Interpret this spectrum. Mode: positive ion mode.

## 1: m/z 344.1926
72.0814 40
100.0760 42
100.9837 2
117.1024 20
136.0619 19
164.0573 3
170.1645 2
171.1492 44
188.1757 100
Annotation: Formula candidates: C14H26N5O5+ (score 0.60, explains 93%). If right, neutral C14H25N5O5, [M+H]+. If C14H26N5O5+: peaks explained: 188.1757 C9H22N3O+, 171.1492 C9H19N2O+, 136.0619 C5H6N5+, 117.1024 C5H13N2O+, 100.0760 C5H10NO+, 72.0814 C4H10N+. tR 127 s.

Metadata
Source: Caenorhabditis elegans
Acquired on: Q Exactive HF
Genotype: wild type (N2)
Material: spent medium (exo-metabolome)
Method: MS2 acquisition: top5
Study: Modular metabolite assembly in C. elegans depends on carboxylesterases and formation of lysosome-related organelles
Keywords: metabolomics, C. elegans, carboxylesterase, biosynthesis, Lysosome related organelles, Gut granules
